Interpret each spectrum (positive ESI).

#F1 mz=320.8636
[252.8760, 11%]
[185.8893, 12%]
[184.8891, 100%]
Reads as inorganic or metal-containing ion. It comes off at 6.9 min.

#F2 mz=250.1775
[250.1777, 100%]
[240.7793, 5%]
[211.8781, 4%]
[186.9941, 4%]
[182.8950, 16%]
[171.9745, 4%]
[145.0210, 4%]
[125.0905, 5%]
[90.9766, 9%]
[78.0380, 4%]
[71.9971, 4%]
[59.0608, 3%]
Composition C13H25NNaO2+; not identified further. Another ion of the same compound would help confirm this. It comes off at 6.9 min.

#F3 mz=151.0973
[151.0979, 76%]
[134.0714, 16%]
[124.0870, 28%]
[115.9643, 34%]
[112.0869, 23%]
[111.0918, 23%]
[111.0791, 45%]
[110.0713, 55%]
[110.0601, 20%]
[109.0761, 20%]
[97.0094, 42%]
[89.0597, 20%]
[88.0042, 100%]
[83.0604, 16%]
Best ion formula, uncertain: C7H11N4+. A better scan would help confirm this. It comes off at 6.8 min.

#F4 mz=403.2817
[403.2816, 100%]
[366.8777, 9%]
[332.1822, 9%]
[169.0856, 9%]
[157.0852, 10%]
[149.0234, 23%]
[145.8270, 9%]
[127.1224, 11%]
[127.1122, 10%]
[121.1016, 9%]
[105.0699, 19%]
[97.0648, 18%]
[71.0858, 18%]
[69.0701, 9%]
Best ion formula, uncertain: C23H40NaO4+. A better scan would help confirm this. It comes off at 6.8 min.
Peak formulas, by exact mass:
- m/z 69.0701 C5H9+
- m/z 71.0858 C5H11+
- m/z 97.0648 C6H9O+
- m/z 105.0699 C8H9+
- m/z 121.1016 C9H13+
- m/z 127.1122 C8H15O+
- m/z 157.0852 C8H13O3+
- m/z 169.0856 C9H13O3+
- m/z 403.2816 C23H40NaO4+ precursor

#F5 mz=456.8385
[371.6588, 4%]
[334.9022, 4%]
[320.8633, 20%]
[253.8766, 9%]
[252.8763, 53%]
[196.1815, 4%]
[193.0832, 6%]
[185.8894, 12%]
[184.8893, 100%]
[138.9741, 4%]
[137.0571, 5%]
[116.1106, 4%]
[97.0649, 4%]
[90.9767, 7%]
Reads as inorganic or metal-containing ion. It comes off at 6.9 min.

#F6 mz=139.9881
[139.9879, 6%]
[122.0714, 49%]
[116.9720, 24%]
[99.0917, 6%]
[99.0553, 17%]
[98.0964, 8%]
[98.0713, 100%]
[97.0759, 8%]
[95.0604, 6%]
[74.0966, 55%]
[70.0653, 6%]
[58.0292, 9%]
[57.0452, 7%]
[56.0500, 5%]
No confident match or formula. It comes off at 6.9 min.

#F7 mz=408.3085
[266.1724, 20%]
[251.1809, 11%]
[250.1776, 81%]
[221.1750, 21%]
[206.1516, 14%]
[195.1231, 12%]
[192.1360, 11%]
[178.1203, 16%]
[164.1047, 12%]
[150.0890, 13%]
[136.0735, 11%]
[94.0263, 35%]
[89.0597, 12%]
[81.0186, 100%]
Fragments with one fitting formula: 89.0597 C4H9O2+. It comes off at 6.9 min.

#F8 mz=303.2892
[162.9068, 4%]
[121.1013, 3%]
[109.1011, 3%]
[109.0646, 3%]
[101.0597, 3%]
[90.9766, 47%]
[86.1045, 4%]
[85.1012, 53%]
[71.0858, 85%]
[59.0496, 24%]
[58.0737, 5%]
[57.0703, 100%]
[M+H]+ of C18H38O3; a weak lead is 1-(1-dodecoxypropan-2-yloxy)propan-2-ol, CCCCCCCCCCCCOCC(C)OCC(C)O or something close to it. It comes off at 6.8 min.
Possible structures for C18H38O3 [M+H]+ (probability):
- 1-(1-dodecoxypropan-2-yloxy)propan-2-ol, CCCCCCCCCCCCOCC(C)OCC(C)O 54%
- 2-(2-dodecoxypropoxy)propan-1-ol, CCCCCCCCCCCCOC(C)COC(C)CO 8%
- 2-(2-tetradecoxyethoxy)ethanol, CCCCCCCCCCCCCCOCCOCCO 3%
- not listed 35%
Peak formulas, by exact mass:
- m/z 57.0703 C4H9+
- m/z 59.0496 C3H7O+
- m/z 71.0858 C5H11+
- m/z 85.1012 C6H13+

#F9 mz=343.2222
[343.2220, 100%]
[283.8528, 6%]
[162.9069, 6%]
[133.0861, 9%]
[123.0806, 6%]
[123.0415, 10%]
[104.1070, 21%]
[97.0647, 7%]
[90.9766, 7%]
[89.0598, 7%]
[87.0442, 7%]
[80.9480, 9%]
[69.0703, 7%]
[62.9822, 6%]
Fragments with one fitting formula: 133.0861 C6H13O3+, 123.0806 C8H11O+, 104.1070 C5H14NO+, 97.0647 C6H9O+, 89.0598 C4H9O2+, 87.0442 C4H7O2+, 69.0703 C5H9+. It comes off at 6.7 min.

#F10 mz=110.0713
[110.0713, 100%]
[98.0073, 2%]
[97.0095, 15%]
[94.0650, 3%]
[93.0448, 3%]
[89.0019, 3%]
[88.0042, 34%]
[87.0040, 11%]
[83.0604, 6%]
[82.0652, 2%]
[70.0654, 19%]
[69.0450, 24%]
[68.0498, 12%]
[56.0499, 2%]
Composition C5H8N3+; not identified further. It comes off at 7.0 min.
Peak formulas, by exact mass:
- m/z 56.0499 C3H6N+ loss of C2H2N2
- m/z 68.0498 C4H6N+ loss of CH2N2
- m/z 69.0450 C3H5N2+ loss of C2H3N
- m/z 70.0654 C4H8N+ loss of CN2
- m/z 83.0604 C4H7N2+ loss of HCN
- m/z 93.0448 C5H5N2+ loss of NH3
- m/z 110.0713 C5H8N3+ precursor

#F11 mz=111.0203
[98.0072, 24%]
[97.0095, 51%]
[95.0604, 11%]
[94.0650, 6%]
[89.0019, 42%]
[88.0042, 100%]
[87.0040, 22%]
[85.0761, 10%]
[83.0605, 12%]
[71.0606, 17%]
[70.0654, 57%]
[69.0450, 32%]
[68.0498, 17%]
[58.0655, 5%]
Unassigned. It comes off at 6.9 min.

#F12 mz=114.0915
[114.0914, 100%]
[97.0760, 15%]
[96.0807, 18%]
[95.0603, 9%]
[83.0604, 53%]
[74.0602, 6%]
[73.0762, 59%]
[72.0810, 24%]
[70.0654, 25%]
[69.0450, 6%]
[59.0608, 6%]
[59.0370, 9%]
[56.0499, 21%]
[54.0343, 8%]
Likely formula C6H11NO ([M+H]+, ion C6H12NO+). It comes off at 7.0 min.

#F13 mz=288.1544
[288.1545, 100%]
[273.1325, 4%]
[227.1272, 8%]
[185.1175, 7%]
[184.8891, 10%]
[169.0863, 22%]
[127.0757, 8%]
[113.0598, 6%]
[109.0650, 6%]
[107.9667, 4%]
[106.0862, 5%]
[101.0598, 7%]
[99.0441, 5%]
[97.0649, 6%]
Fragments with one fitting formula: 169.0863 C9H13O3+, 127.0757 C7H11O2+, 113.0598 C6H9O2+, 109.0650 C7H9O+, 106.0862 C4H12NO2+, 101.0598 C5H9O2+, 99.0441 C5H7O2+, 97.0649 C6H9O+. It comes off at 7.0 min.

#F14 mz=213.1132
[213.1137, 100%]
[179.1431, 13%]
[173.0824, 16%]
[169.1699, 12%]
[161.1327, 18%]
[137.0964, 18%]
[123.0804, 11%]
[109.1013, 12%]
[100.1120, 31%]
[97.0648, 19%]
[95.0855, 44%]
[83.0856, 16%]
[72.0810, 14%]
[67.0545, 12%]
Losses from the precursor: C6H10O4 to 67.0545. Fragments with one fitting formula: 173.0824 C9H9N4+, 137.0964 C9H13O+, 123.0804 C8H11O+, 109.1013 C8H13+, 97.0648 C6H9O+, 95.0855 C7H11+, 83.0856 C6H11+, 72.0810 C4H10N+, 67.0545 C5H7+. It comes off at 7.1 min.

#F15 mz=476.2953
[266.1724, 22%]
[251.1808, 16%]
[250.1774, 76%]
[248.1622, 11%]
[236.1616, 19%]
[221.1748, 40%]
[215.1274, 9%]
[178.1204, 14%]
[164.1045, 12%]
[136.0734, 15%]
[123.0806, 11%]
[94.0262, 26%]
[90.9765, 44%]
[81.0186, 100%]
Fragments with one fitting formula: 123.0806 C8H11O+. It comes off at 7.0 min.

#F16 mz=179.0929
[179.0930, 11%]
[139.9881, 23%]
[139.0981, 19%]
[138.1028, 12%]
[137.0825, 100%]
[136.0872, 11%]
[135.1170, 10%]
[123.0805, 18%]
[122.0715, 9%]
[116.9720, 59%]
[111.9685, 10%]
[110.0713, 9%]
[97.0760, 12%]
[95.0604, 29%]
Best ion formula, uncertain: C8H11N4O+. It comes off at 6.8 min.
Peak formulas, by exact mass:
- m/z 95.0604 C5H7N2+ loss of C3H4N2O
- m/z 97.0760 C5H9N2+ loss of C3H2N2O
- m/z 110.0713 C5H8N3+ loss of C3H3NO
- m/z 122.0715 C6H8N3+ loss of C2H3NO
- m/z 136.0872 C7H10N3+ loss of HNCO
- m/z 137.0825 C6H9N4+ loss of C2H2O
- m/z 179.0930 C8H11N4O+ precursor

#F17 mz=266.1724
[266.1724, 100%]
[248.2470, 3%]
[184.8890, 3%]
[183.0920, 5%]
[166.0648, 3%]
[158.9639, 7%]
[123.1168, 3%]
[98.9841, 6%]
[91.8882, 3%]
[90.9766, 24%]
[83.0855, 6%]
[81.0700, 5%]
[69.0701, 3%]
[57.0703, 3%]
Composition C13H25NNaO3+; not identified further. Another ion of the same compound would help confirm this. It comes off at 7.1 min.

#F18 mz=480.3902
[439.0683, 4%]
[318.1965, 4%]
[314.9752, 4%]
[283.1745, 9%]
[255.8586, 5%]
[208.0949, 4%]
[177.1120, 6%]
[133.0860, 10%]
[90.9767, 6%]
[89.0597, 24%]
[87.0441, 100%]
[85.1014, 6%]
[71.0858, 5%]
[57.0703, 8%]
[M+NH4]+ of C25H50O7; a weak lead is CCCCCCCCCCCCCOCCOCCOCCOCCOCCOC(C)=O or something close to it. It comes off at 6.8 min.
Possible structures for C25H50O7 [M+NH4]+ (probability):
- CCCCCCCCCCCCCOCCOCCOCCOCCOCCOC(C)=O 66%
- not listed 34%
Peak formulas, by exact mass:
- m/z 57.0703 C4H9+
- m/z 71.0858 C5H11+
- m/z 85.1014 C6H13+
- m/z 87.0441 C4H7O2+
- m/z 283.1745 C12H27O7+ loss of C13H27N

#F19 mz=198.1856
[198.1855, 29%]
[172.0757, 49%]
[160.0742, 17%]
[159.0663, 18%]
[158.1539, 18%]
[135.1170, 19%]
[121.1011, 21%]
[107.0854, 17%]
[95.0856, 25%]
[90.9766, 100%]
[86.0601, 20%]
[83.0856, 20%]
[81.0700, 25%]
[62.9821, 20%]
Likely formula C12H23NO ([M+H]+, ion C12H24NO+). It comes off at 7.1 min.
Peak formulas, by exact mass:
- m/z 81.0700 C6H9+ loss of C6H15NO
- m/z 83.0856 C6H11+ loss of C6H13NO
- m/z 86.0601 C4H8NO+ loss of C8H16
- m/z 95.0856 C7H11+ loss of C5H13NO
- m/z 107.0854 C8H11+ loss of C4H13NO
- m/z 121.1011 C9H13+ loss of C3H11NO
- m/z 135.1170 C10H15+ loss of C2H9NO
- m/z 158.1539 C9H20NO+ loss of C3H4
- m/z 198.1855 C12H24NO+ precursor

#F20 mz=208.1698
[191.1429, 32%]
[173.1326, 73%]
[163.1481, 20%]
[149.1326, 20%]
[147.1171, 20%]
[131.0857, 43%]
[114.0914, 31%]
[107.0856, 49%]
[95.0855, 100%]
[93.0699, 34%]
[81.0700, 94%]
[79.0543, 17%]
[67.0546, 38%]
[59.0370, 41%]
A weak lead: FA 13:3 amide, C13H21NO, [M+H]+. It comes off at 6.9 min.
Peak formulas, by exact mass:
- m/z 67.0546 C5H7+ loss of C8H15NO
- m/z 79.0543 C6H7+ loss of C7H15NO
- m/z 81.0700 C6H9+ loss of C7H13NO
- m/z 93.0699 C7H9+ loss of C6H13NO
- m/z 95.0855 C7H11+ loss of C6H11NO
- m/z 107.0856 C8H11+ loss of C5H11NO
- m/z 114.0914 C6H12NO+ loss of C7H10
- m/z 131.0857 C10H11+ loss of C3H11NO
- m/z 147.1171 C11H15+ loss of C2H7NO
- m/z 149.1326 C11H17+ loss of C2H5NO
- m/z 163.1481 C12H19+ loss of CH3NO
- m/z 173.1326 C13H17+ loss of H2O + NH3
- m/z 191.1429 C13H19O+ loss of NH3

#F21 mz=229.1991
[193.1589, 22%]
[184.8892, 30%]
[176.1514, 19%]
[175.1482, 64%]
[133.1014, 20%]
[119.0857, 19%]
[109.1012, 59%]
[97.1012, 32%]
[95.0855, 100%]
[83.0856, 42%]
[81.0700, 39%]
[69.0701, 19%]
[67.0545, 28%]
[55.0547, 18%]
Likely formula C13H25NO2 ([M+H]+, ion C13H26NO2+). The selected precursor is its M+1 isotope peak. It comes off at 6.9 min.

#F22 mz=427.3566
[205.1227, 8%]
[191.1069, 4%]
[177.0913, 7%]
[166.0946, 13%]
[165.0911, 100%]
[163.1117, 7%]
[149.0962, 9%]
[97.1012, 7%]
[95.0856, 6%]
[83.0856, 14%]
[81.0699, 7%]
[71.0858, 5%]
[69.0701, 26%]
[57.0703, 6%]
Likely formula C29H46O2 ([M+H]+, ion C29H47O2+). Class: Prenol lipids. It comes off at 6.8 min.
Possible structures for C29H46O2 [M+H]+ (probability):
- CC(C)=CCCC(C)=CCCC(C)CCCC1(C)CCc2c(C)c(O)c(C)c(C)c2O1 49%
- not listed 51%
Peak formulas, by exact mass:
- m/z 57.0703 C4H9+
- m/z 69.0701 C5H9+
- m/z 71.0858 C5H11+
- m/z 81.0699 C6H9+
- m/z 83.0856 C6H11+
- m/z 95.0856 C7H11+
- m/z 97.1012 C7H13+
- m/z 149.0962 C10H13O+
- m/z 163.1117 C11H15O+
- m/z 165.0911 C10H13O2+
- m/z 177.0913 C11H13O2+
- m/z 191.1069 C12H15O2+
- m/z 205.1227 C13H17O2+

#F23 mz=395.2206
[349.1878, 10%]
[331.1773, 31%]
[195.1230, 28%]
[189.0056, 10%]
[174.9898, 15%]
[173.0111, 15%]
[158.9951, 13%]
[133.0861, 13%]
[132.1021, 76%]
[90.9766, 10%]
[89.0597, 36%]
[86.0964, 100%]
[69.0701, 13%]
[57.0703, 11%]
Fragments with one fitting formula: 133.0861 C6H13O3+, 132.1021 C6H14NO2+, 89.0597 C4H9O2+, 86.0964 C5H12N+, 69.0701 C5H9+, 57.0703 C4H9+. Ranked ion formulas (unconfirmed): C17H35N2O6S+ (77% of fragment height). It comes off at 7.0 min.

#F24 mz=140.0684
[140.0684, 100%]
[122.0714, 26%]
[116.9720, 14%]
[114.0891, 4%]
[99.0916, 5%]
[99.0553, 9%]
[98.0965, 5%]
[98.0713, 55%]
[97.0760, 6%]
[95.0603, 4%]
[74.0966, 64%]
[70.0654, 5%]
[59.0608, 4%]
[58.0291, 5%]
Fragments with one fitting formula: 99.0553 C4H7N2O+, 98.0713 C4H8N3+, 95.0603 C5H7N2+, 70.0654 C4H8N+, 59.0608 C2H7N2+, 58.0291 C2H4NO+. It comes off at 6.9 min.

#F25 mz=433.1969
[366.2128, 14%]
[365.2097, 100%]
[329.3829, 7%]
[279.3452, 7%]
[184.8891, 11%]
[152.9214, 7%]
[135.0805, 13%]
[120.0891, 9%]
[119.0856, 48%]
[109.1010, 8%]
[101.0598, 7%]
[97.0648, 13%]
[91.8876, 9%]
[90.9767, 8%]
Fragments with one fitting formula: 135.0805 C9H11O+, 119.0856 C9H11+, 109.1010 C8H13+, 101.0598 C5H9O2+, 97.0648 C6H9O+. It comes off at 6.7 min.

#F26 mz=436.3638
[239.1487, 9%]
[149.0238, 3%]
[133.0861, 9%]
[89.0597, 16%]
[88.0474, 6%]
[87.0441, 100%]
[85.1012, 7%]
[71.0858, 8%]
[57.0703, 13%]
Likely formula C23H46O6 ([M+NH4]+, ion C23H50NO6+). It comes off at 6.8 min.
Possible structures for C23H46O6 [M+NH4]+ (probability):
- 2-[2-[2-(2-tridecoxyethoxy)ethoxy]ethoxy]ethyl acetate, CCCCCCCCCCCCCOCCOCCOCCOCCOC(C)=O 48%
- not listed 52%
Peak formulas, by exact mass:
- m/z 57.0703 C4H9+
- m/z 71.0858 C5H11+
- m/z 85.1012 C6H13+
- m/z 87.0441 C4H7O2+
- m/z 239.1487 C10H23O6+ loss of C13H27N

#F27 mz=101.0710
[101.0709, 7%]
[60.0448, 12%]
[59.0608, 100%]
Likely formula C4H8N2O ([M+H]+, ion C4H9N2O+). It comes off at 7.1 min.
Possible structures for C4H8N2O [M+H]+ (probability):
- N-(1-aminoethenyl)acetamide, C=C(N)NC(C)=O 19%
- N-(methyliminomethyl)acetamide, CN=CNC(C)=O 7%
- not listed 74%
Peak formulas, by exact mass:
- m/z 59.0608 C2H7N2+ loss of C2H2O
- m/z 60.0448 C2H6NO+ loss of C2H3N
- m/z 101.0709 C4H9N2O+ precursor

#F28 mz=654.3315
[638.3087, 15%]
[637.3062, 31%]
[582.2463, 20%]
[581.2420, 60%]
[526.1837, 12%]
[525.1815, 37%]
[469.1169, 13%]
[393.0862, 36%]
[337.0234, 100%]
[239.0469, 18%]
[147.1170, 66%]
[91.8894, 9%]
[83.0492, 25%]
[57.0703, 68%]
Likely formula C33H50O8P2 ([M+NH4]+, ion C33H54NO8P2+). It comes off at 6.7 min.
Possible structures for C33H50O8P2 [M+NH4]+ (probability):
- CC(C)(C)c1ccc(OP2(=O)OCC3(CO2)COP(=O)(Oc2ccc(C(C)(C)C)cc2C(C)(C)C)OC3)c(C(C)(C)C)c1 39%
- not listed 61%
Peak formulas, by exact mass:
- m/z 57.0703 C4H9+
- m/z 83.0492 C5H7O+
- m/z 147.1170 C11H15+
- m/z 239.0469 C11H12O4P+
- m/z 337.0234 C11H15O8P2+
- m/z 393.0862 C15H23O8P2+
- m/z 469.1169 C21H27O8P2+ loss of C12H27N
- m/z 525.1815 C25H35O8P2+ loss of C8H19N
- m/z 581.2420 C29H43O8P2+ loss of C4H11N
- m/z 637.3062 C33H51O8P2+ loss of NH3

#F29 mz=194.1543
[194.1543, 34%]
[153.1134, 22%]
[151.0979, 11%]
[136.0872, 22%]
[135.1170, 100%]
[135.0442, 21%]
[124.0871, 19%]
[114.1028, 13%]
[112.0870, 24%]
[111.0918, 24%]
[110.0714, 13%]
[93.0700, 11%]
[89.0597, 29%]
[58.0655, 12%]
Best ion formula, uncertain: C12H20NO+. A better scan would help confirm this. It comes off at 7.1 min.

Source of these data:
Sample origin: Homo sapiens
Acquired on: Q Exactive
Study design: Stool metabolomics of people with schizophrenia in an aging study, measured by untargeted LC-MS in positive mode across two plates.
Material: stool
Clinical group: schizophrenia
Method: positive mode, Q Exactive
Study: Schizophrenia and aging study
Accession: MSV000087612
